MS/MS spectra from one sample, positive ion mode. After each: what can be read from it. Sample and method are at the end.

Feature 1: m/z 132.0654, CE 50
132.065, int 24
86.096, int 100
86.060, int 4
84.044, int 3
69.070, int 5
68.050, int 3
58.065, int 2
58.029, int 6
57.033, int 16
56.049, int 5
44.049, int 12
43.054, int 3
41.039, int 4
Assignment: The ion is C5H10NO3+. Much of the strong signal is not assigned to this ion. The spectrum may be mixed. It comes off at 1.2 min.

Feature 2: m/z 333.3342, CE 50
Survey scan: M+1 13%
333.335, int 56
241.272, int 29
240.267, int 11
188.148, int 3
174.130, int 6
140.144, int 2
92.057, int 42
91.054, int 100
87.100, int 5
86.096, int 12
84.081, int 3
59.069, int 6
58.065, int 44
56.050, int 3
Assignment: [M]+ of C23H42N; probably Benzyl-dimethyl-tetradecylammonium, CCCCCCCCCCCCCC[N+](C)(C)Cc1ccccc1 or a near isomer. The selected precursor is its M+1 isotope peak. Estimated probability 0.89. It comes off at 1.2 min.

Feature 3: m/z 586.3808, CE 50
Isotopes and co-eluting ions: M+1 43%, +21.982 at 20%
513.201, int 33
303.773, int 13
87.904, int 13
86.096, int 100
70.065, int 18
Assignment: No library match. No confident formula. Fragments with one fitting formula: 86.096 C5H12N+, 70.065 C4H8N+. Possible markers: 86.096 (leucine or isoleucine immonium), 70.065 (proline immonium). It comes off at 1.2 min.

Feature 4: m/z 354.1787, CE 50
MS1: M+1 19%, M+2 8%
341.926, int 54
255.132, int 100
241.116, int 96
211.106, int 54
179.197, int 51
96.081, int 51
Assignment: The ion is C15H29KN3O4+. Another ion of the same compound would help confirm this. It comes off at 1.2 min.

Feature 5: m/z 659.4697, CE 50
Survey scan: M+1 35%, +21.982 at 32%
356.395, int 8
231.171, int 9 <C11H23N2O3+>
199.182, int 22
171.150, int 16 <C9H19N2O+>
86.096, int 100 <C5H12N+>
72.081, int 71 <C4H10N+>
70.065, int 29 <C4H8N+>
Assignment: Tentative composition C32H63N6O8+. Estimated probability 0.84. It comes off at 1.2 min.
Ranked candidates for C16H31N3O4 [2M+H]+: Val-Leu-Val, CC(C)CC(NC(=O)C(N)C(C)C)C(=O)NC(C(=O)O)C(C)C, p=0.18; Val-Val-Ile, CCC(C)C(NC(=O)C(NC(=O)C(N)C(C)C)C(C)C)C(=O)O, p=0.08; Val-Ile-Val, CCC(C)C(NC(=O)C(N)C(C)C)C(=O)NC(C(=O)O)C(C)C, p=0.05; Val-Val-Leu, CC(C)CC(NC(=O)C(NC(=O)C(N)C(C)C)C(C)C)C(=O)O, p=0.04; something else, p=0.65

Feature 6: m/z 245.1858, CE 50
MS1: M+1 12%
181.097, int 5
132.102, int 2
125.071, int 2
86.096, int 100 <C5H12N+>
69.070, int 6 <C5H9+>
Assignment: Tentatively H-Leu-Ile-OH, CCC(C)C(NC(=O)C(N)CC(C)C)C(=O)O or a related isomer (C12H24N2O3, [M+H]+). Estimated probability 0.58. It comes off at 1.2 min.

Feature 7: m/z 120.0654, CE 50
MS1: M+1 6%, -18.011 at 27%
105.045, int 4
103.054, int 100
102.055, int 13 <C4H8NO2+ (loss of H2O)>
95.049, int 3
93.070, int 20
91.054, int 12
84.045, int 4
80.049, int 2
77.039, int 8
74.060, int 77 <C3H8NO+ (loss of CH2O2)>
57.033, int 7 <C3H5O+ (loss of CH5NO2)>
56.049, int 65 <C3H6N+ (loss of CH2O2 + H2O)>
42.034, int 3
Assignment: The ion is C4H10NO3+. Class: Carboxylic acids and derivatives. Estimated probability 1.00. It comes off at 1.2 min.

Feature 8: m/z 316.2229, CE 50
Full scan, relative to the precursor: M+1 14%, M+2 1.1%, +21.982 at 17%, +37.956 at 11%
217.155, int 2
199.145, int 2
171.149, int 18 <C9H19N2O+>
146.060, int 4
86.096, int 7 <C5H12N+>
72.081, int 100 <C4H10N+>
55.054, int 8 <C4H7+>
Assignment: [M+H]+ of C15H29N3O4; probably CC(C)C(N)C(=O)NC(C(=O)NC(C(=O)O)C(C)C)C(C)C or a near isomer. Estimated probability 0.77. It comes off at 1.2 min.
Ranked candidates for C15H29N3O4 [M+H]+: CC(C)C(N)C(=O)NC(C(=O)NC(C(=O)O)C(C)C)C(C)C, p=0.77; something else, p=0.23

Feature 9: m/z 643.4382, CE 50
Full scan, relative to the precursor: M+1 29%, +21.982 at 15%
576.816, int 11
574.844, int 9
183.149, int 19 <C10H19N2O+>
169.134, int 26 <C9H17N2O+>
111.849, int 8
92.979, int 9
86.097, int 15 <C5H12N+>
70.065, int 100 <C4H8N+>
Assignment: Tentative composition C31H59N6O8+. Estimated probability 0.57. It comes off at 1.2 min.

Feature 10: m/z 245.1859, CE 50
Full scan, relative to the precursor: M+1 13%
181.097, int 7
132.102, int 2
125.071, int 4
86.096, int 100 <C5H12N+>
70.065, int 3
69.070, int 6 <C5H9+>
Assignment: Tentatively H-Leu-Ile-OH, CCC(C)C(NC(=O)C(N)CC(C)C)C(=O)O or a related isomer (C12H24N2O3, [M+H]+). Estimated probability 0.57. It comes off at 1.2 min.

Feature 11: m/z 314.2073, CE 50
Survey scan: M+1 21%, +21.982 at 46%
217.155, int 3
197.129, int 4
169.134, int 22 <C9H17N2O+>
72.081, int 14 <C4H10N+>
70.065, int 100 <C4H8N+>
Assignment: Tentatively Pro-Val-Val, CC(C)C(NC(=O)C(NC(=O)C1CCCN1)C(C)C)C(=O)O or a related isomer (C15H27N3O4, [M+H]+). Estimated probability 0.67. It comes off at 1.1 min.
Ranked candidates for C15H27N3O4 [M+H]+: Pro-Val-Val, CC(C)C(NC(=O)C(NC(=O)C1CCCN1)C(C)C)C(=O)O, p=0.67; something else, p=0.33

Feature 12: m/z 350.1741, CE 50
253.153, int 27
251.136, int 18
237.121, int 59
173.128, int 100 <C8H17N2O2+>
154.084, int 16
140.068, int 16
138.052, int 31
128.107, int 18 <C7H14NO+>
120.081, int 47 <C8H10N+>
101.071, int 20 <C4H9N2O+>
86.096, int 12 <C5H12N+>
74.060, int 39 <C3H8NO+>
72.081, int 78 <C4H10N+>
56.049, int 20 <C3H6N+>
Assignment: Tentative composition C14H28N3O5S+. Estimated probability 0.57. The spectrum may be mixed. It comes off at 1.1 min.
Ranked candidates for C14H27N3O5S [M+H]+: Thr-Val-Met, CSCCC(NC(=O)C(NC(=O)C(N)C(C)O)C(C)C)C(=O)O, p=0.30; something else, p=0.70

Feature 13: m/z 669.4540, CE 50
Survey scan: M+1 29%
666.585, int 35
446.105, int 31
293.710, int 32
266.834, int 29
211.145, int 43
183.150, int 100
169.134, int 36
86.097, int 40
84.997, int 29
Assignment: Tentative composition C33H61N6O8+. A better scan would help confirm this. It comes off at 1.2 min.

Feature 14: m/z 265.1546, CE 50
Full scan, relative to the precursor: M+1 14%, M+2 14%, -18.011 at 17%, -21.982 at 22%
120.081, int 100 <C8H10N+>
103.054, int 7 <C8H7+>
93.070, int 4
72.081, int 16 <C4H10N+>
55.054, int 2
Assignment: [M+H]+ of C14H20N2O3; probably Phenylalanylvaline, CC(C)C(NC(=O)C(N)Cc1ccccc1)C(=O)O or a near isomer. Estimated probability 0.79. It comes off at 1.2 min.
Ranked candidates for C14H20N2O3 [M+H]+: Phenylalanylvaline, CC(C)C(NC(=O)C(N)Cc1ccccc1)C(=O)O, p=0.79; something else, p=0.21

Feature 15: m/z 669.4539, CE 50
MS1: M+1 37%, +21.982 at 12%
338.207, int 15 <C17H28N3O4+>
211.144, int 44 <C11H19N2O2+>
197.131, int 17
183.148, int 100 <C10H19N2O+>
169.134, int 33 <C9H17N2O+>
114.092, int 17 <C6H12NO+>
86.096, int 46 <C5H12N+>
72.080, int 19 <C4H10N+>
Assignment: Tentative composition C33H61N6O8+. Estimated probability 0.72. It comes off at 1.1 min.

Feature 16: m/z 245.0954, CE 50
181.097, int 5 <C9H13N2O2+ (loss of CH4OS)>
132.102, int 2
125.071, int 2
86.096, int 100 <C5H12N+>
70.065, int 2
69.070, int 5 <C5H9+>
Assignment: C10H17N2O3S+; most likely C10H16N2O3S as [M+H]+. No structure assigned. Class: Carboxylic acids and derivatives. Estimated probability 0.76. The spectrum may be mixed. It comes off at 1.2 min.
Ranked candidates for C10H16N2O3S [M+H]+: Cyclo(L-Pro-OMet), C[S+]([O-])CCC1NC(=O)C2CCCN2C1=O, p=0.15; something else, p=0.85

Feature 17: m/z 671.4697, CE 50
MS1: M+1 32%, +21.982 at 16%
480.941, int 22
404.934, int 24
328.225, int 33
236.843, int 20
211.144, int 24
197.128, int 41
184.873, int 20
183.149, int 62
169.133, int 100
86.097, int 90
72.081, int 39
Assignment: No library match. Formula candidates: C33H63N6O8+ (73% of fragment height). Fragments with one fitting formula: 169.133 C9H17N2O+, 86.097 C5H12N+, 72.081 C4H10N+. Possible markers: 86.097 (leucine or isoleucine immonium). It comes off at 1.2 min.

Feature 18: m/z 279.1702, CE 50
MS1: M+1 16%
120.081, int 100 <C8H10N+>
103.054, int 7 <C8H7+>
93.070, int 2
86.096, int 31 <C5H12N+>
Assignment: Tentatively H-Phe-Leu-OH, CC(C)CC(NC(=O)C(N)Cc1ccccc1)C(=O)O or a related isomer (C15H22N2O3, [M+H]+). Estimated probability 0.55. It comes off at 1.2 min.

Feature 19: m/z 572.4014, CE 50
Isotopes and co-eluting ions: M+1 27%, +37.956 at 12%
438.282, int 14 <C22H38N4O5+•>
229.156, int 16
86.097, int 54 <C5H12N+>
72.081, int 21 <C4H10N+>
70.065, int 100 <C4H8N+>
Assignment: Tentative composition C28H54N5O7+. The call may need more than this one scan. Estimated probability 0.83. It comes off at 1.2 min.

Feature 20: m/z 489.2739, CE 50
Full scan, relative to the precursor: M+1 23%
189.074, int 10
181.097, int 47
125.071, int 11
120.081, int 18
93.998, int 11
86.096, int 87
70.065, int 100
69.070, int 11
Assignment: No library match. Formula candidates: C30H37N2O4+ (85% of fragment height). Top candidate: [M+H]+ of C30H36N2O4. Under C30H37N2O4+: assigned ions: 181.097 C9H13N2O2+, 125.071 C6H9N2O+, 120.081 C8H10N+, 86.096 C5H12N+, 70.065 C4H8N+, 69.070 C5H9+. It comes off at 1.2 min.

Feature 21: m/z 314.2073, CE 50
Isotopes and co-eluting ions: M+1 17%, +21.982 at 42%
197.129, int 3
169.133, int 23 <C9H17N2O+>
86.096, int 2
72.081, int 13 <C4H10N+>
70.065, int 100 <C4H8N+>
Assignment: Tentatively Pro-Val-Val, CC(C)C(NC(=O)C(NC(=O)C1CCCN1)C(C)C)C(=O)O or a related isomer (C15H27N3O4, [M+H]+). Estimated probability 0.67. It comes off at 1.2 min.
Ranked candidates for C15H27N3O4 [M+H]+: Pro-Val-Val, CC(C)C(NC(=O)C(NC(=O)C1CCCN1)C(C)C)C(=O)O, p=0.67; something else, p=0.33

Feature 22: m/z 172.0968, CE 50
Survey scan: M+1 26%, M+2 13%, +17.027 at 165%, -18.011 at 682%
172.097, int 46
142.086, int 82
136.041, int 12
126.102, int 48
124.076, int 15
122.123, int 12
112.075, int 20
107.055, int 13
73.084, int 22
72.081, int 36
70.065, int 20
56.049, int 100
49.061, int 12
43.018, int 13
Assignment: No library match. No confident formula. Mass differences fit CH2O to 142.086, C2H4O2 to 112.075. Fragments with one fitting formula: 142.086 C7H12NO2+, 124.076 C7H10NO+, 112.075 C6H10NO+, 72.081 C4H10N+, 70.065 C4H8N+, 56.049 C3H6N+, 43.018 C2H3O+. Possible markers: 70.065 (proline immonium). It comes off at 1.2 min.

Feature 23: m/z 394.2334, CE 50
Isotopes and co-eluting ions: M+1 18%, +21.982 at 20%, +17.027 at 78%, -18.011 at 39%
257.185, int 4 <C13H25N2O3+>
235.144, int 19 <C13H19N2O2+>
200.005, int 5
185.165, int 14 <C10H21N2O+>
136.076, int 100 <C8H10NO+>
120.081, int 7 <C8H10N+>
119.049, int 11 <C8H7O+>
91.054, int 10 <C7H7+>
86.096, int 47 <C5H12N+>
72.081, int 82 <C4H10N+>
55.054, int 5 <C4H7+>
Assignment: Tentatively Tyr-Val-Leu, CC(C)CC(NC(=O)C(NC(=O)C(N)Cc1ccc(O)cc1)C(C)C)C(=O)O or a related isomer (C20H31N3O5, [M+H]+). Estimated probability 0.52. It comes off at 1.1 min.
Ranked candidates for C20H31N3O5 [M+H]+: Tyr-Val-Leu, CC(C)CC(NC(=O)C(NC(=O)C(N)Cc1ccc(O)cc1)C(C)C)C(=O)O, p=0.25; Tyr-Val-Ile, CCC(C)C(NC(=O)C(NC(=O)C(N)Cc1ccc(O)cc1)C(C)C)C(=O)O, p=0.07; something else, p=0.68

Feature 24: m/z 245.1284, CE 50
181.097, int 6 <C9H13N2O2+ (loss of C5H4)>
132.102, int 2
125.071, int 3
86.096, int 100 <C5H12N+>
70.065, int 3
69.070, int 5 <C5H9+>
Assignment: Tentatively cyclo(L-Phe-D-Pro), O=C1NC(Cc2ccccc2)C(=O)N2CCCC12 or a related isomer (C14H16N2O2, [M+H]+). Estimated probability 0.64. The spectrum may be mixed. It comes off at 1.2 min.
Ranked candidates for C14H16N2O2 [M+H]+: cyclo(L-Phe-D-Pro), O=C1NC(Cc2ccccc2)C(=O)N2CCCC12, p=0.44; something else, p=0.56

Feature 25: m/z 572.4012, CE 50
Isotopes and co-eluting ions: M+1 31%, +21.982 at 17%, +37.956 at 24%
331.829, int 12
249.751, int 10
229.155, int 33 <C11H21N2O3+>
199.180, int 11 <C11H23N2O+>
86.096, int 48 <C5H12N+>
72.081, int 14 <C4H10N+>
70.065, int 100 <C4H8N+>
Assignment: Tentative composition C28H54N5O7+. The call may need more than this one scan. Estimated probability 0.83. It comes off at 1.2 min.

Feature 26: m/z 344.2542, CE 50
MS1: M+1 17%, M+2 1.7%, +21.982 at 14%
200.184, int 9
199.181, int 6 <C11H23N2O+>
186.168, int 2
185.165, int 2
87.100, int 34
86.096, int 100 <C5H12N+>
73.084, int 3
72.081, int 14 <C4H10N+>
70.073, int 3
70.065, int 3
69.070, int 8 <C5H9+>
Assignment: Tentatively Leu-Ile-Val, CCC(C)C(NC(=O)C(N)CC(C)C)C(=O)NC(C(=O)O)C(C)C or a related isomer (C17H33N3O4, [M+H]+). Estimated probability 0.52. It comes off at 1.2 min.
Ranked candidates for C17H33N3O4 [M+H]+: Ile-Ile-Val, CCC(C)C(N)C(=O)NC(C(=O)NC(C(=O)O)C(C)C)C(C)CC, p=0.08; Leu-Ile-Val, CCC(C)C(NC(=O)C(N)CC(C)C)C(=O)NC(C(=O)O)C(C)C, p=0.07; Ile-Leu-Val, CCC(C)C(N)C(=O)NC(CC(C)C)C(=O)NC(C(=O)O)C(C)C, p=0.06; Leu-Leu-Val, CC(C)CC(N)C(=O)NC(CC(C)C)C(=O)NC(C(=O)O)C(C)C, p=0.04; something else, p=0.75

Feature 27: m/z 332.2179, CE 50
240.268, int 25
187.144, int 6 <C9H19N2O2+>
173.128, int 6 <C8H17N2O2+>
91.054, int 100 <C7H7+>
86.096, int 14 <C5H12N+>
74.060, int 4
58.065, int 42 <C3H8N+>
Assignment: C15H30N3O5+; most likely C15H29N3O5 as [M+H]+. No structure assigned. A better scan would help confirm this. Estimated probability 0.93. The spectrum may be mixed. It comes off at 1.2 min.

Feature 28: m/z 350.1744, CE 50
291.949, int 14
253.153, int 40
251.137, int 34
237.121, int 83
173.128, int 100 <C8H17N2O2+>
154.083, int 18 <C3H12N3O4+>
140.069, int 15
138.053, int 37
128.107, int 20 <C7H14NO+>
120.080, int 61 <C8H10N+>
101.071, int 37 <C4H9N2O+>
74.060, int 63 <C3H8NO+>
72.081, int 77 <C4H10N+>
56.050, int 20 <C3H6N+>
Assignment: Tentative composition C14H28N3O5S+. Estimated probability 0.57. The spectrum may be mixed. It comes off at 1.2 min.
Ranked candidates for C14H27N3O5S [M+H]+: Thr-Val-Met, CSCCC(NC(=O)C(NC(=O)C(N)C(C)O)C(C)C)C(=O)O, p=0.30; something else, p=0.70

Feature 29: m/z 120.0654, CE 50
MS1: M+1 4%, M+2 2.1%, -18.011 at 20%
118.065, int 2
105.044, int 4
103.054, int 100
102.055, int 14 <C4H8NO2+ (loss of H2O)>
102.046, int 3
95.049, int 3
93.070, int 18
91.054, int 8
84.044, int 4 <C4H6NO+ (loss of 2 H2O)>
77.039, int 6
74.060, int 67 <C3H8NO+ (loss of CH2O2)>
57.033, int 5 <C3H5O+ (loss of CH5NO2)>
56.049, int 55 <C3H6N+ (loss of CH2O2 + H2O)>
42.034, int 3
Assignment: The ion is C4H10NO3+. Class: Carboxylic acids and derivatives. Estimated probability 1.00. It comes off at 1.1 min.

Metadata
Acquired on: Thermo Orbitrap Exploris 240
Run type: pooled QC
This injection: material: Bacterial cells
Dataset: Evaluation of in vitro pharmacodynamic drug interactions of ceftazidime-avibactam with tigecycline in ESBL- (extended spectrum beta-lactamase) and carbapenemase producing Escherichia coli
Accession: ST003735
